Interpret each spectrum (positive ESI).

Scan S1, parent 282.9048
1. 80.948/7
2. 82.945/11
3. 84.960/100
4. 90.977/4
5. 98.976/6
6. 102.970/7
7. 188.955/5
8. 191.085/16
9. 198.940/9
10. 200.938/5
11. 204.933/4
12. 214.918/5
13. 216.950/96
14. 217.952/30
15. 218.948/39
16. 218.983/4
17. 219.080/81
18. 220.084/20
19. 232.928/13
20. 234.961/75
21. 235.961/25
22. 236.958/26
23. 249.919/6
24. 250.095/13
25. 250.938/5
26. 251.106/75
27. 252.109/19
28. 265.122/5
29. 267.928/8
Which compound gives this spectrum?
Likely inorganic or metal-containing ion. (p = 0.80). RT = 3.0 min

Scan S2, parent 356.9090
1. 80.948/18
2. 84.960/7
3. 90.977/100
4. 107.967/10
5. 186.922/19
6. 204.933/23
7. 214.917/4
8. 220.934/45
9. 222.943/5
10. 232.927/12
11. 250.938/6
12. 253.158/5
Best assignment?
Likely inorganic or metal-containing ion. (p = 0.80). RT = 3.0 min

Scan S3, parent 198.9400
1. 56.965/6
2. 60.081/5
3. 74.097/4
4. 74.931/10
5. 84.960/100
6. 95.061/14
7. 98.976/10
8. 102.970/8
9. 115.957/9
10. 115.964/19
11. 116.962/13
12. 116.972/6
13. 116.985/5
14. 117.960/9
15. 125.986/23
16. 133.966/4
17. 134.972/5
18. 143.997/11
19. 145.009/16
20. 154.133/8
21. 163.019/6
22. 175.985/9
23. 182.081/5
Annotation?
Likely inorganic or metal-containing ion. (p = 0.65). RT = 2.9 min

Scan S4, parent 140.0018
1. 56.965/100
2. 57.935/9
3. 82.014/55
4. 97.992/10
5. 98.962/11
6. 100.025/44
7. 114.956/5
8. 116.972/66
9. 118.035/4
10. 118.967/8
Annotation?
Likely inorganic or metal-containing ion. (p = 0.65). RT = 2.9 min

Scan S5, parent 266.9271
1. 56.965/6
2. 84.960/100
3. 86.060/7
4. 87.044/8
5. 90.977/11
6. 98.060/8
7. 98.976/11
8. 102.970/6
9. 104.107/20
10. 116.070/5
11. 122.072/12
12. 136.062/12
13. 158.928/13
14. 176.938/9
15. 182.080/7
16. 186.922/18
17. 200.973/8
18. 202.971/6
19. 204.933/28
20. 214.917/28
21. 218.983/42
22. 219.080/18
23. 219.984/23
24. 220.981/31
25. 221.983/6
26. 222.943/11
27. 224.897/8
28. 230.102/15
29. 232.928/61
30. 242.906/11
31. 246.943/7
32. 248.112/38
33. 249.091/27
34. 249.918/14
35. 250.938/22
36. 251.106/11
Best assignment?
Likely inorganic or metal-containing ion. (p = 0.65). RT = 3.0 min

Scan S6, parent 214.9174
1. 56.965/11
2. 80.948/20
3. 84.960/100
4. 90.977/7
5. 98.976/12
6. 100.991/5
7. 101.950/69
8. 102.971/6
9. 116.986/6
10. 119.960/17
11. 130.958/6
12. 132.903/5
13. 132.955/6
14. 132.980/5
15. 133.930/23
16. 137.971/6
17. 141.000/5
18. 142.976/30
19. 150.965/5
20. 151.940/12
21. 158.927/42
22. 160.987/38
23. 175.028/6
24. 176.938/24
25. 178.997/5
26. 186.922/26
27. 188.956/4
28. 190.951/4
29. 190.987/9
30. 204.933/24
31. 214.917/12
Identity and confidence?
Likely inorganic or metal-containing ion. (p = 0.80). RT = 3.0 min

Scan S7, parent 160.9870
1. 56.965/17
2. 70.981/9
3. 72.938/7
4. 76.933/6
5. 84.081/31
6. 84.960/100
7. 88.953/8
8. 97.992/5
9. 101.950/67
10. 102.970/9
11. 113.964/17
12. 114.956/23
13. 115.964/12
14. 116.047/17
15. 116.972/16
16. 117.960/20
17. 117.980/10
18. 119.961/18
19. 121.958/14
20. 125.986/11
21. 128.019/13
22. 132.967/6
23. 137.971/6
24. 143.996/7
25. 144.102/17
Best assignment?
Likely inorganic or metal-containing ion. (p = 0.80). RT = 2.9 min

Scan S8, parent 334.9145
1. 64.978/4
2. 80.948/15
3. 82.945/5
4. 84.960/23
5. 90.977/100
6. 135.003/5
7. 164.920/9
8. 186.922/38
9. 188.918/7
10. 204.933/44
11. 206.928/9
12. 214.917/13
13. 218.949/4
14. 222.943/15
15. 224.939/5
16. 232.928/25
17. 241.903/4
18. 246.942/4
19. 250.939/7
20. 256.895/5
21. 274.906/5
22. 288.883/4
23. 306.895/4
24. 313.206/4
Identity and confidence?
Likely inorganic or metal-containing ion. (p = 0.80). RT = 3.0 min

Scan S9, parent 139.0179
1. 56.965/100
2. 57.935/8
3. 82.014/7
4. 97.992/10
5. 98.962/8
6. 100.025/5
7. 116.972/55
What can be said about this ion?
Likely inorganic or metal-containing ion. (p = 0.80). RT = 3.0 min

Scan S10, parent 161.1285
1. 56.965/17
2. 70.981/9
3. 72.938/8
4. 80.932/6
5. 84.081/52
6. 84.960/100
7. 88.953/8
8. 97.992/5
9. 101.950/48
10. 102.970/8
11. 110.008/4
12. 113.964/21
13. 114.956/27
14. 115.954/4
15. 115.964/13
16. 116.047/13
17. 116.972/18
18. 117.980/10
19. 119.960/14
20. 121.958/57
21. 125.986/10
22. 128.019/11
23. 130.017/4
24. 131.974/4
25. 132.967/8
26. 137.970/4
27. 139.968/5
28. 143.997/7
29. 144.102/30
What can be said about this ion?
Best ion formula, uncertain: C7H17N2O2+. Some main peaks are unassigned, so the spectrum may be mixed. RT = 3.0 min

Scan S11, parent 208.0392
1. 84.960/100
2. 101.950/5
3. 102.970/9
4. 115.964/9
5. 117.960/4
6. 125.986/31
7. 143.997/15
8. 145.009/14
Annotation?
Reads as calcium adduct ion (CaC7H10N3O2+). (p = 0.80). RT = 3.0 min

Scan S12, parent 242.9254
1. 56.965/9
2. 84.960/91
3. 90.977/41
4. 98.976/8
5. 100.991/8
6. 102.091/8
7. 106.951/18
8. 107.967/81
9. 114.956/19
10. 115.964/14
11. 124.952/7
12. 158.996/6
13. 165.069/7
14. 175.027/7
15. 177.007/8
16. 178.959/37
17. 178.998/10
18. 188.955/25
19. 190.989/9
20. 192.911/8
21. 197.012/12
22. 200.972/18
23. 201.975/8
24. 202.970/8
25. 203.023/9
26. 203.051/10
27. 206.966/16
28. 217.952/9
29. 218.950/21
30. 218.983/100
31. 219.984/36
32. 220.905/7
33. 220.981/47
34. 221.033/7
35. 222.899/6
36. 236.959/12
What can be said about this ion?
Likely inorganic or metal-containing ion. (p = 0.80). RT = 3.0 min

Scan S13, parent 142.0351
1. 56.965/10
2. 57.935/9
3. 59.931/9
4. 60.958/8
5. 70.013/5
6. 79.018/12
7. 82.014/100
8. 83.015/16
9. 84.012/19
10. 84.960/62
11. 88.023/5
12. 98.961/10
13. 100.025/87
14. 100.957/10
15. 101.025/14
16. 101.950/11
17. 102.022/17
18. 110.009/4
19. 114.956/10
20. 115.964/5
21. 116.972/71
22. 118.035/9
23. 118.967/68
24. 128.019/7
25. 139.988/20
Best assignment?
Neutral losses: C2H2O to 100.025, C2H4O2 to 82.014. RT = 2.9 min

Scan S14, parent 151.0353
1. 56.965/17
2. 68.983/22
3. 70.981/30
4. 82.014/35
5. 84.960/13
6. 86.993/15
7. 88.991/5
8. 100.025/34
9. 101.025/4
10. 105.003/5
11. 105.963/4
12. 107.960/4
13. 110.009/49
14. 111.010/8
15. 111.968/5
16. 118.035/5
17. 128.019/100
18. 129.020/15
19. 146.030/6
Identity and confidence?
Reads as magnesium adduct ion (MgC5H7N2O2+). (p = 0.79). RT = 3.0 min

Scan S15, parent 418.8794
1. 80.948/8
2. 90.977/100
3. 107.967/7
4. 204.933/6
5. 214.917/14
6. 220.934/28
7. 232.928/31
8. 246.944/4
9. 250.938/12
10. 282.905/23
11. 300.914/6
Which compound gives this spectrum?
Likely inorganic or metal-containing ion. (p = 0.80). RT = 3.0 min

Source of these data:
Organism or sample type: Nelumbo nucifera
Instrument: Q Exactive
Study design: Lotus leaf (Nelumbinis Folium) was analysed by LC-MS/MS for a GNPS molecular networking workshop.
Material: leaf
Method: Q Exactive
Data set: Workshop molecular network
Keywords: Lotus leaf (Nelumbinis Folium), GNPS
